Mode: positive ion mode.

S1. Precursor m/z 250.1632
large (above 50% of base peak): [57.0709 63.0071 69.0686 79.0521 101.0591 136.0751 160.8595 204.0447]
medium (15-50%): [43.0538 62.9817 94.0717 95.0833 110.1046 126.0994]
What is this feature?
Fragments with one fitting formula: 69.0686 C5H9+, 57.0709 C4H9+, 43.0538 C3H7+. No confident formula. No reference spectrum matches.

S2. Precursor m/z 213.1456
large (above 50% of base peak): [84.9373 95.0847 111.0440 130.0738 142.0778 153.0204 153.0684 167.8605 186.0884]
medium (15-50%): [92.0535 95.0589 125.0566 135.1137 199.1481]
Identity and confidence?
No confident formula. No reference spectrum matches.

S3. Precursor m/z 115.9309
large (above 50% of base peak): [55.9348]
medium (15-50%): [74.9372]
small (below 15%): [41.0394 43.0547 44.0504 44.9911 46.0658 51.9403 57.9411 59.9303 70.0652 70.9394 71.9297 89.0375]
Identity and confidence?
Reads as inorganic or metal-containing ion. Confidence 0.80.

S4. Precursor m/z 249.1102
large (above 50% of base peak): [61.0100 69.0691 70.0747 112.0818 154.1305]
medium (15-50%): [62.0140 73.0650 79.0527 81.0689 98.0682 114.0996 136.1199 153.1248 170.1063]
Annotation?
Fragments with one fitting formula: 69.0691 C5H9+. No confident formula. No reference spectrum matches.

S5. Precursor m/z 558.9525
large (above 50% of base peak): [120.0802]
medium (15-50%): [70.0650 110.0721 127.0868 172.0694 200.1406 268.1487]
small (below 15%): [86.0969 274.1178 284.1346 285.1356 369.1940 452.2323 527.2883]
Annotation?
Fragments with one fitting formula: 120.0802 C8H10N+, 86.0969 C5H12N+, 70.0650 C4H8N+. Possible markers: 120.0802 (phenylalanine immonium), 70.0650 (proline immonium). No confident formula. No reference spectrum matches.

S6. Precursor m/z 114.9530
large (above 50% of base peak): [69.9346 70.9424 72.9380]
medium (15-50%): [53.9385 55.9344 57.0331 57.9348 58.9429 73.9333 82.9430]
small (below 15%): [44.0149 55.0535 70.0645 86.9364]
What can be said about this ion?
Reads as inorganic or metal-containing ion. Confidence 0.80.

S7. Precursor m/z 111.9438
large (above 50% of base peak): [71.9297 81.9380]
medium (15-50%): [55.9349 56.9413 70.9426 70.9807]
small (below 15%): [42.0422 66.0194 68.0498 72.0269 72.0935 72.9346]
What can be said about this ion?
Reads as inorganic or metal-containing ion. Confidence 0.80.

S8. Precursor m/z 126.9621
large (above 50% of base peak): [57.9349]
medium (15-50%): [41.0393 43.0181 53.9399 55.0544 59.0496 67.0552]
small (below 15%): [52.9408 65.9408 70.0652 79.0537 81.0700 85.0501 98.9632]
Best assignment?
No confident formula. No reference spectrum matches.

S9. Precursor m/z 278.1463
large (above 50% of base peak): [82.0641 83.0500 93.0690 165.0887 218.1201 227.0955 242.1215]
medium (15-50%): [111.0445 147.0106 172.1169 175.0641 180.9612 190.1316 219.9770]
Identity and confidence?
Fragments with one fitting formula: 111.0445 C6H7O2+. No confident formula. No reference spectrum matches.

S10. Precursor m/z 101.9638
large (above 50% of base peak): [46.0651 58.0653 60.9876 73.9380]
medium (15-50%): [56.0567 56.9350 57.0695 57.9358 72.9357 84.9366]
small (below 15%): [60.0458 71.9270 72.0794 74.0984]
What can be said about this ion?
Mass differences fit NH3 to 84.9366. No confident formula. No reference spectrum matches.

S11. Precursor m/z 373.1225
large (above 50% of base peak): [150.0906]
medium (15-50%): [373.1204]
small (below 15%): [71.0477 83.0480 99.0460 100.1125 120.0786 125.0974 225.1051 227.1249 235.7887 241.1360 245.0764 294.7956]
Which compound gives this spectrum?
[M+H]+ of C19H20N2O4S; probably Hydroxypioglitazone, CC(O)c1ccc(CCOc2ccc(CC3SC(=O)NC3=O)cc2)nc1 or a near isomer. Confidence 0.79.
Chance of each structure for C19H20N2O4S [M+H]+: Hydroxypioglitazone, CC(O)c1ccc(CCOc2ccc(CC3SC(=O)NC3=O)cc2)nc1 (32%) | CCc1ccc(C(O)COc2ccc(CC3SC(=O)NC3=O)cc2)nc1 (13%) | CCc1ccc(CCOc2ccc(CC3SC(=O)NC3=O)cc2)[n+]([O-])c1 (8%) | none of these (47%)
Fragment ions: 373.1204 = C19H21N2O4S+ (precursor) | 225.1051 = C11H17N2OS+ (C8H4O3 lost) | 150.0906 = C9H12NO+ | 100.1125 = C6H14N+ | 83.0480 = C5H7O+

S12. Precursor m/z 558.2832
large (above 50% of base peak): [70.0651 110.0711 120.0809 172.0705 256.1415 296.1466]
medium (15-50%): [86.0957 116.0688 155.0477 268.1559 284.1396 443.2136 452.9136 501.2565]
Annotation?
Fragments with one fitting formula: 172.0705 C6H10N3O3+, 120.0809 C8H10N+, 86.0957 C5H12N+, 70.0651 C4H8N+. Possible markers: 120.0809 (phenylalanine immonium), 86.0957 (leucine or isoleucine immonium), 70.0651 (proline immonium). No confident formula. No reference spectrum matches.

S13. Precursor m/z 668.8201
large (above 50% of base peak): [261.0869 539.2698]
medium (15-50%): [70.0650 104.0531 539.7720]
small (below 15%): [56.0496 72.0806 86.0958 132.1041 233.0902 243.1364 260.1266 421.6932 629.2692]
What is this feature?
Fragments with one fitting formula: 86.0958 C5H12N+, 72.0806 C4H10N+, 70.0650 C4H8N+, 56.0496 C3H6N+. Possible markers: 70.0650 (proline immonium). No confident formula. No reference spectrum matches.

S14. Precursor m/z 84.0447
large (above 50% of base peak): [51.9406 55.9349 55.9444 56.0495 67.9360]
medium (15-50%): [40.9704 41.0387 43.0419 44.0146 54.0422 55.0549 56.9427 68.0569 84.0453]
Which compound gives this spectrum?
Best ion formula, uncertain: C4H6NO+. This spectrum alone may not be enough to confirm it. Much of the strong signal is not assigned to this ion.

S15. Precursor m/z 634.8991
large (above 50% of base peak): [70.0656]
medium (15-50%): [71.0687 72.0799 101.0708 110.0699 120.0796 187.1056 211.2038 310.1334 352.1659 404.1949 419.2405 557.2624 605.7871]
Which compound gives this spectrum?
Fragments with one fitting formula: 101.0708 C4H9N2O+, 72.0799 C4H10N+, 70.0656 C4H8N+. Possible markers: 70.0656 (proline immonium). No confident formula. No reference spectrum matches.

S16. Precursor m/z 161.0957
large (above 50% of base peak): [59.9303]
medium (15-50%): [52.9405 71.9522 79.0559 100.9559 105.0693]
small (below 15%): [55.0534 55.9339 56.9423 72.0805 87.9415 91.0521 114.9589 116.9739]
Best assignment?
Best ion formula, uncertain: C11H13O+. Much of the strong signal is not assigned to this ion.

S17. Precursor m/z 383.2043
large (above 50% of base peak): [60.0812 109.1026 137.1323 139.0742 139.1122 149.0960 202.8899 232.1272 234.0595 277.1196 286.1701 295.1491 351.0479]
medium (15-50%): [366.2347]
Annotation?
Fragments with one fitting formula: 139.1122 C9H15O+, 137.1323 C10H17+, 60.0812 C3H10N+. No confident formula. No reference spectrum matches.

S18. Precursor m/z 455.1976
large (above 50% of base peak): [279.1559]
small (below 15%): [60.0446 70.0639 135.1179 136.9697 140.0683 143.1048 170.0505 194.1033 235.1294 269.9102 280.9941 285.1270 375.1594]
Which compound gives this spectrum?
Fragments with one fitting formula: 70.0639 C4H8N+, 60.0446 C2H6NO+. No confident formula. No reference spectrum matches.

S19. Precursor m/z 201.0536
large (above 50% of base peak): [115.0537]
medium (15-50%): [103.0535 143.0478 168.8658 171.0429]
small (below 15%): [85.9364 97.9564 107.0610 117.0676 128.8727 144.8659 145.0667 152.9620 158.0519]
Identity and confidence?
Best ion formula, uncertain: C12H9O3+. Confidence 0.66.
Fragment ions: 171.0429 = C11H7O2+ (CH2O lost) | 143.0478 = C10H7O+ (C2H2O2 lost) | 115.0537 = C9H7+ (C3H2O3 lost) | 103.0535 = C8H7+ (C4H2O3 lost)

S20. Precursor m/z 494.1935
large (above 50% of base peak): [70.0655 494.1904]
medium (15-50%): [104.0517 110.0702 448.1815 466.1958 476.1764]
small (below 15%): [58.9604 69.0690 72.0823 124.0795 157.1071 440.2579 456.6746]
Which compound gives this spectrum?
Mass differences fit CO to 466.1958. Fragments with one fitting formula: 70.0655 C4H8N+, 69.0690 C5H9+. Possible markers: 70.0655 (proline immonium). No confident formula. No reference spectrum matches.

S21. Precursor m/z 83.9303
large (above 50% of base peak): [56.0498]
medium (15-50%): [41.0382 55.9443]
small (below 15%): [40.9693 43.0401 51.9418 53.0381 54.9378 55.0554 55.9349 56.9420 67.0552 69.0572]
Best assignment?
Mass differences fit CO to 55.9349. No confident formula. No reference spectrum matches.

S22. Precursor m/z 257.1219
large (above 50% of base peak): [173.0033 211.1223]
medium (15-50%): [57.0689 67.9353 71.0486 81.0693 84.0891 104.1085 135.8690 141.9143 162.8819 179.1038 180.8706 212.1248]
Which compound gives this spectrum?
Fragments with one fitting formula: 81.0693 C6H9+, 57.0689 C4H9+. No confident formula. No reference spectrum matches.

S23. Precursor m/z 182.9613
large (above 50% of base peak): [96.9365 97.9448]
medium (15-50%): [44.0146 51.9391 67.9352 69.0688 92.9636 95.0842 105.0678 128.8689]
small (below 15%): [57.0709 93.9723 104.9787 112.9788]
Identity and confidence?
No confident formula. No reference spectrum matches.

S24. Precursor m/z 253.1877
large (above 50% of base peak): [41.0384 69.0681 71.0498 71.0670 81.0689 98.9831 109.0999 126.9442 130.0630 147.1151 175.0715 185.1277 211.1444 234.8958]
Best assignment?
Fragments with one fitting formula: 71.0498 C4H7O+, 41.0384 C3H5+. No confident formula. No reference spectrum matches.

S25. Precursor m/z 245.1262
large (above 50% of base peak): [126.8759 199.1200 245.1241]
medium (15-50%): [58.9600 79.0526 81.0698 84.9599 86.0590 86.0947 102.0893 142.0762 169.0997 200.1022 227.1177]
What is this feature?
Mass differences fit CH2O2 to 199.1200. Fragments with one fitting formula: 86.0590 C4H8NO+, 81.0698 C6H9+. No confident formula. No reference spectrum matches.

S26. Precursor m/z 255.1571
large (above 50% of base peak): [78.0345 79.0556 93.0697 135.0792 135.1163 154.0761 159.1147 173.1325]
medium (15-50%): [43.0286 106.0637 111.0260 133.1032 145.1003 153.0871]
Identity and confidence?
Fragments with one fitting formula: 135.1163 C10H15+, 93.0697 C7H9+, 78.0345 C5H4N+. No confident formula. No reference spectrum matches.

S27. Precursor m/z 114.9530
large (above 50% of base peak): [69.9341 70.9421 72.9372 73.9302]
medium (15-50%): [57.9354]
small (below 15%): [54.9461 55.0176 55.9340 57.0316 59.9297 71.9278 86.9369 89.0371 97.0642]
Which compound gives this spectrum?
Reads as inorganic or metal-containing ion. Confidence 0.80.

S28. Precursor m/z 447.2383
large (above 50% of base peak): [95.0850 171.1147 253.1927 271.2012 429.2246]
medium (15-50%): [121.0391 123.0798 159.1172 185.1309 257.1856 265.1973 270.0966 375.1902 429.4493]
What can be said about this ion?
Mass differences fit H2O to 429.2246. Fragments with one fitting formula: 159.1172 C12H15+, 95.0850 C7H11+. No confident formula. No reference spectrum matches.

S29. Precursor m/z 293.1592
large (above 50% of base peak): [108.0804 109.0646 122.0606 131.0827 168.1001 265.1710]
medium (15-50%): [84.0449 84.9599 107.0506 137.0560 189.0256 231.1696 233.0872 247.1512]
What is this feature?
Fragments with one fitting formula: 122.0606 C7H8NO+, 108.0804 C7H10N+, 84.0449 C4H6NO+. Possible markers: 84.0449 (glutamate or glutamine fragment). No confident formula. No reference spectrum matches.

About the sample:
Species: Homo sapiens
Acquired on: 6545 Q-TOF LC/MS
Data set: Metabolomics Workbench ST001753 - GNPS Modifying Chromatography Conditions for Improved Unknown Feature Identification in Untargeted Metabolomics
Keywords: GNPS
